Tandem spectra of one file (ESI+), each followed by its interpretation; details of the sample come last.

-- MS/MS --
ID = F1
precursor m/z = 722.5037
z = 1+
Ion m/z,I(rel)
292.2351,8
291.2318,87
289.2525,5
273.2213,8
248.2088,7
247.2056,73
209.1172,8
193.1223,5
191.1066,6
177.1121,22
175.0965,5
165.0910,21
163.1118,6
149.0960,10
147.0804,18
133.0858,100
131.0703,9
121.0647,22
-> [M+NH4]+ of C37H68O12; a weak lead is CCCCCCCCCc1ccc(OCCOCCOCCOCCOCCOCCOCCOCCOCCOCCOCCO)cc1 or something close to it. Likely class: Phenol ethers. Eluted at 374 s.
Annotated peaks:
121.0647: C8H9O+
131.0703: C6H11O3+
133.0858: C6H13O3+
147.0804: C10H11O+
149.0960: C10H13O+
163.1118: C11H15O+
165.0910: C10H13O2+
175.0965: C8H15O4+
177.1121: C8H17O4+
191.1066: C12H15O2+
193.1223: C12H17O2+
209.1172: C12H17O3+
247.2056: C17H27O+
273.2213: C19H29O+
289.2525: C20H33O+
291.2318: C19H31O2+
Structure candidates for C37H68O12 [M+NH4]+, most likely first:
CCCCCCCCCc1ccc(OCCOCCOCCOCCOCCOCCOCCOCCOCCOCCOCCO)cc1: 39%
CCCCCCC(C)(C)c1ccc(OCCOCCOCCOCCOCCOCCOCCOCCOCCOCCOCCO)cc1: 5%
CCC(C)CCC(CC)c1ccc(OCCOCCOCCOCCOCCOCCOCCOCCOCCOCCOCCO)cc1: 5%
CCCCCC(C)(CC)c1ccc(OCCOCCOCCOCCOCCOCCOCCOCCOCCOCCOCCO)cc1: 4%
not listed: 47%

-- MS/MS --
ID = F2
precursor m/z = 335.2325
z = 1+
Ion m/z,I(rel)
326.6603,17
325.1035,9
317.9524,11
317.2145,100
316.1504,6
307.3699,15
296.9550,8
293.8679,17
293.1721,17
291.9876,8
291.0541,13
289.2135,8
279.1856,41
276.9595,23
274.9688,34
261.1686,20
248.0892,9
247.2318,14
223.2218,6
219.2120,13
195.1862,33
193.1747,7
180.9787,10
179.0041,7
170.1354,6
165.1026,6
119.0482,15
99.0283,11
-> Tentative composition C19H31N2O3+. A better scan would help confirm this. Much of the strong signal is not assigned to this ion. Eluted at 311 s.

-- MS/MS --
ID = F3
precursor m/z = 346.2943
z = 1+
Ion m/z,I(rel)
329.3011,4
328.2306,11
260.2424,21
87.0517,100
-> Tentative composition C19H40NO4+. A better scan would help confirm this. Eluted at 368 s.

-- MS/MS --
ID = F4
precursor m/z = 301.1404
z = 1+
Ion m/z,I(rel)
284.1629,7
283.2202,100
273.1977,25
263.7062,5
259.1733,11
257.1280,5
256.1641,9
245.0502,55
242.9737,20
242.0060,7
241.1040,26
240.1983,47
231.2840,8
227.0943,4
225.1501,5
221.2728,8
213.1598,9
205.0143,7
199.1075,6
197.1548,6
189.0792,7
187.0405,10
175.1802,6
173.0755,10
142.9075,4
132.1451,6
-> Tentative composition C16H22NaO4+. A better scan would help confirm this. Eluted at 344 s.

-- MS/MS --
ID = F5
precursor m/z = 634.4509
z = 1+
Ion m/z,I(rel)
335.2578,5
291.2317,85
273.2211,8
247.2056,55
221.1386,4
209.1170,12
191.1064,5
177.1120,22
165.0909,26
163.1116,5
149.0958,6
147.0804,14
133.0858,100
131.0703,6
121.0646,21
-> Tentatively Nonoxynol-9, CCCCCCCCCc1ccc(OCCOCCOCCOCCOCCOCCOCCOCCOCCO)cc1 (C33H60O10, [M+NH4]+). Likely class: Phenol ethers. Eluted at 389 s.
Annotated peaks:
121.0646: C8H9O+
131.0703: C6H11O3+
133.0858: C6H13O3+
147.0804: C10H11O+
149.0958: C10H13O+
163.1116: C11H15O+
165.0909: C10H13O2+
177.1120: C8H17O4+
191.1064: C12H15O2+
209.1170: C12H17O3+
221.1386: C10H21O5+
247.2056: C17H27O+
273.2211: C19H29O+
291.2317: C19H31O2+
335.2578: C21H35O3+
Structure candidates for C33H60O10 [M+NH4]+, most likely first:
Nonoxynol-9, CCCCCCCCCc1ccc(OCCOCCOCCOCCOCCOCCOCCOCCOCCO)cc1: 52%
CCC(C)CCC(CC)c1ccc(OCCOCCOCCOCCOCCOCCOCCOCCOCCO)cc1: 7%
CCC(C)CC(C)(CC)c1ccc(OCCOCCOCCOCCOCCOCCOCCOCCOCCO)cc1: 6%
CCCCCCC(C)(C)c1ccc(OCCOCCOCCOCCOCCOCCOCCOCCOCCO)cc1: 5%
not listed: 30%

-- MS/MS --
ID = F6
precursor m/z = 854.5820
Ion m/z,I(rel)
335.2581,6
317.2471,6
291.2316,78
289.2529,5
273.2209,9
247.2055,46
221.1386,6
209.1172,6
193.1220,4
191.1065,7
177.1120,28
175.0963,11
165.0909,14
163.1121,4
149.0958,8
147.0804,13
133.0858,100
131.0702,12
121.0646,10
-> [M+NH4]+ of C43H80O15; a weak lead is CCCCCCCCCc1ccc(OCCOCCOCCOCCOCCOCCOCCOCCOCCOCCOCCOCCOCCOCCO)cc1 or something close to it. Likely class: Phenol ethers. Eluted at 364 s.
Annotated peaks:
121.0646: C8H9O+
131.0702: C6H11O3+
133.0858: C6H13O3+
147.0804: C10H11O+
149.0958: C10H13O+
163.1121: C11H15O+
165.0909: C10H13O2+
175.0963: C8H15O4+
177.1120: C8H17O4+
191.1065: C12H15O2+
193.1220: C12H17O2+
209.1172: C12H17O3+
221.1386: C10H21O5+
247.2055: C17H27O+
273.2209: C19H29O+
289.2529: C20H33O+
291.2316: C19H31O2+
317.2471: C21H33O2+
335.2581: C21H35O3+
Structure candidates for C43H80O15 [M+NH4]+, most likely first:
CCCCCCCCCc1ccc(OCCOCCOCCOCCOCCOCCOCCOCCOCCOCCOCCOCCOCCOCCO)cc1: 23%
CCC(C)CCC(CC)c1ccc(OCCOCCOCCOCCOCCOCCOCCOCCOCCOCCOCCOCCOCCOCCO)cc1: 4%
CCCCCCC(C)(C)c1ccc(OCCOCCOCCOCCOCCOCCOCCOCCOCCOCCOCCOCCOCCOCCO)cc1: 3%
not listed: 70%

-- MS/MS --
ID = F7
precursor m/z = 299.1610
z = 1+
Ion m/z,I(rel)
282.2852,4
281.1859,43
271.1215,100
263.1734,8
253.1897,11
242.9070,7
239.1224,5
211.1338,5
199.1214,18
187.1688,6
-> Composition C17H24NaO3+; not identified further. Another ion of the same compound would help confirm this. Much of the strong signal is not assigned to this ion. Eluted at 313 s.

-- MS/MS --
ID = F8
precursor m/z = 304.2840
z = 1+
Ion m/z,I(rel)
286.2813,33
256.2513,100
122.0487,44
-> Tentative composition C17H38NO3+. A better scan would help confirm this. Much of the strong signal is not assigned to this ion. Eluted at 348 s.

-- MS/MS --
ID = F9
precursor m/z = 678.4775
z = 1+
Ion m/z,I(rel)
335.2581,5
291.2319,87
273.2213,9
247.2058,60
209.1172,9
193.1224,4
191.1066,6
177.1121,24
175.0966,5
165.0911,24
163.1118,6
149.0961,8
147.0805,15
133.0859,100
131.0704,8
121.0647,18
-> [M+NH4]+ of C35H64O11; a weak lead is CCCCCCCCCc1ccc(OCCOCCOCCOCCOCCOCCOCCOCCOCCOCCO)cc1 or something close to it. Likely class: Phenol ethers. Eluted at 376 s.
Annotated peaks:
121.0647: C8H9O+
131.0704: C6H11O3+
133.0859: C6H13O3+
147.0805: C10H11O+
149.0961: C10H13O+
163.1118: C11H15O+
165.0911: C10H13O2+
175.0966: C8H15O4+
177.1121: C8H17O4+
191.1066: C12H15O2+
193.1224: C12H17O2+
209.1172: C12H17O3+
247.2058: C17H27O+
273.2213: C19H29O+
291.2319: C19H31O2+
335.2581: C21H35O3+
Structure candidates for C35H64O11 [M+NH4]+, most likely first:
CCCCCCCCCc1ccc(OCCOCCOCCOCCOCCOCCOCCOCCOCCOCCO)cc1: 34%
CC(C)CC(C)CC(C)c1ccc(OCCOCCOCCOCCOCCOCCOCCOCCOCCOCCO)cc1: 6%
CCC(C)CCC(CC)c1ccc(OCCOCCOCCOCCOCCOCCOCCOCCOCCOCCO)cc1: 6%
CCCCCCC(C)(C)c1ccc(OCCOCCOCCOCCOCCOCCOCCOCCOCCOCCO)cc1: 4%
CC(C)CCCCCCc1ccc(OCCOCCOCCOCCOCCOCCOCCOCCOCCOCCO)cc1: 3%
not listed: 47%

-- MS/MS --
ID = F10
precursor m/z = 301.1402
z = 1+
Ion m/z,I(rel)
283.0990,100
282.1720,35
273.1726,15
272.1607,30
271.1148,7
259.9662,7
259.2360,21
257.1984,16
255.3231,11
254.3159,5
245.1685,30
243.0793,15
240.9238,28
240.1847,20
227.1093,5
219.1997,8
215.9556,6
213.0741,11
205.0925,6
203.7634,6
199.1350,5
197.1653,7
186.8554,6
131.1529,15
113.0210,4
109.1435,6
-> Tentative composition C16H22NaO4+. Another ion of the same compound would help confirm this. Eluted at 309 s.

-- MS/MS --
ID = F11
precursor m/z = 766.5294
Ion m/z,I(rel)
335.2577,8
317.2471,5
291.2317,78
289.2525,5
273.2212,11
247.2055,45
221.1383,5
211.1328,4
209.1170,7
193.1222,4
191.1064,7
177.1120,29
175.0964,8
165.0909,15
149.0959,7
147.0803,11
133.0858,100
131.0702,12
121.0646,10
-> [M+NH4]+ of C39H72O13; a weak lead is CCCCCCCCCc1ccc(OCCOCCOCCOCCOCCOCCOCCOCCOCCOCCOCCOCCO)cc1 or something close to it. Likely class: Phenol ethers. Eluted at 373 s.
Annotated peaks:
121.0646: C8H9O+
131.0702: C6H11O3+
133.0858: C6H13O3+
147.0803: C10H11O+
149.0959: C10H13O+
165.0909: C10H13O2+
175.0964: C8H15O4+
177.1120: C8H17O4+
191.1064: C12H15O2+
193.1222: C12H17O2+
209.1170: C12H17O3+
211.1328: C12H19O3+
221.1383: C10H21O5+
247.2055: C17H27O+
273.2212: C19H29O+
289.2525: C20H33O+
291.2317: C19H31O2+
317.2471: C21H33O2+
335.2577: C21H35O3+
Structure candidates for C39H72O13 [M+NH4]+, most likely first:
CCCCCCCCCc1ccc(OCCOCCOCCOCCOCCOCCOCCOCCOCCOCCOCCOCCO)cc1: 36%
CCC(C)CCC(CC)c1ccc(OCCOCCOCCOCCOCCOCCOCCOCCOCCOCCOCCOCCO)cc1: 4%
CCCCCCC(C)(C)c1ccc(OCCOCCOCCOCCOCCOCCOCCOCCOCCOCCOCCOCCO)cc1: 3%
not listed: 57%

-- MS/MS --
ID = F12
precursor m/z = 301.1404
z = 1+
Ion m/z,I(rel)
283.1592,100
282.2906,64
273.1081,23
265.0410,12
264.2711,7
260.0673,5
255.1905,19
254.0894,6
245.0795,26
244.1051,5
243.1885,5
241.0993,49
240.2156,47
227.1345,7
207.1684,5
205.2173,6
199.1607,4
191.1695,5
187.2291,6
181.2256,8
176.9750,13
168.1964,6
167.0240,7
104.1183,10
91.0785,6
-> Tentative composition C16H22NaO4+. Eluted at 375 s.

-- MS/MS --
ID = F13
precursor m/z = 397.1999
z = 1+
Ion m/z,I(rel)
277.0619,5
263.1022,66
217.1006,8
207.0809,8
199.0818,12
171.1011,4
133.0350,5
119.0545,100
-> Composition C24H29O5+; not identified further. A better scan would help confirm this. Much of the strong signal is not assigned to this ion. Eluted at 343 s.

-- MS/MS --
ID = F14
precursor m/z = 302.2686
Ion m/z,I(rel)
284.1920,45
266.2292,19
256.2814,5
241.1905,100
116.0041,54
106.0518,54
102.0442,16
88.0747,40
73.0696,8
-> Composition C17H36NO3+; not identified further. A better scan would help confirm this. Much of the strong signal is not assigned to this ion. Eluted at 361 s.

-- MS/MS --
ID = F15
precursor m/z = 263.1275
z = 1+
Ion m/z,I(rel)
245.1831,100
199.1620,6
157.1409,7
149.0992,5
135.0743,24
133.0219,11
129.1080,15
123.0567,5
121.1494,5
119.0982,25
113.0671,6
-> Composition C15H19O4+; not identified further. A better scan would help confirm this. Much of the strong signal is not assigned to this ion. Eluted at 355 s.

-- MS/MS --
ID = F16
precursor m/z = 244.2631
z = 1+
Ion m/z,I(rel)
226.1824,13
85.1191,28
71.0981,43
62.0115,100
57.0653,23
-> Composition C15H34NO+; not identified further. A better scan would help confirm this. Much of the strong signal is not assigned to this ion. Eluted at 341 s.

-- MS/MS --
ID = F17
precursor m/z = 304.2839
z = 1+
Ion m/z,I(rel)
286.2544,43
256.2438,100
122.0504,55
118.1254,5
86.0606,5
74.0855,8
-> Tentative composition C17H38NO3+. A better scan would help confirm this. Much of the strong signal is not assigned to this ion. Eluted at 371 s.

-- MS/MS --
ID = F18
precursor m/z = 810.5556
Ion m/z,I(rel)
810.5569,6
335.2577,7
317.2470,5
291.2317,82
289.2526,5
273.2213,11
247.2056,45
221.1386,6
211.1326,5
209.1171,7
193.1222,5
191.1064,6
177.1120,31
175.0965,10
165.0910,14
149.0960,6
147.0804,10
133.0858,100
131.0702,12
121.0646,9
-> [M+NH4]+ of C41H76O14; a weak lead is CCCCCCCCCc1ccc(OCCOCCOCCOCCOCCOCCOCCOCCOCCOCCOCCOCCOCCO)cc1 or something close to it. Likely class: Phenol ethers. Eluted at 366 s.
Annotated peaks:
121.0646: C8H9O+
131.0702: C6H11O3+
133.0858: C6H13O3+
147.0804: C10H11O+
149.0960: C10H13O+
165.0910: C10H13O2+
175.0965: C8H15O4+
177.1120: C8H17O4+
191.1064: C12H15O2+
193.1222: C12H17O2+
209.1171: C12H17O3+
211.1326: C12H19O3+
221.1386: C10H21O5+
247.2056: C17H27O+
273.2213: C19H29O+
289.2526: C20H33O+
291.2317: C19H31O2+
317.2470: C21H33O2+
335.2577: C21H35O3+
810.5569: C41H80NO14+ precursor
Structure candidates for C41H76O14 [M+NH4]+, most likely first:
CCCCCCCCCc1ccc(OCCOCCOCCOCCOCCOCCOCCOCCOCCOCCOCCOCCOCCO)cc1: 38%
CCC(C)CCC(CC)c1ccc(OCCOCCOCCOCCOCCOCCOCCOCCOCCOCCOCCOCCOCCO)cc1: 6%
CCCCCCC(C)(C)c1ccc(OCCOCCOCCOCCOCCOCCOCCOCCOCCOCCOCCOCCOCCO)cc1: 5%
CCCCCC(C)(CC)c1ccc(OCCOCCOCCOCCOCCOCCOCCOCCOCCOCCOCCOCCOCCO)cc1: 4%
not listed: 47%

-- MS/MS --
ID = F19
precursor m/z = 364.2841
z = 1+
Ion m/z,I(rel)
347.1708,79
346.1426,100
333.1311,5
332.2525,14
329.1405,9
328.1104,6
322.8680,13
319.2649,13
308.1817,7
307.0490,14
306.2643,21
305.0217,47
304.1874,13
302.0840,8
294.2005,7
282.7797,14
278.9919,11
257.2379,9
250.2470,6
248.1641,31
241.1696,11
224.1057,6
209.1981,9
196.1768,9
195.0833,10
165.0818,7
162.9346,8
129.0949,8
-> Composition C22H38NO3+; not identified further. A better scan would help confirm this. Much of the strong signal is not assigned to this ion. Eluted at 312 s.

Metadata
Source: Homo sapiens
Run details: method: LC-MS positive mode, Orbitrap Velos, CSH column; extract: modified Folch chloroform/methanol; material: plasma
Data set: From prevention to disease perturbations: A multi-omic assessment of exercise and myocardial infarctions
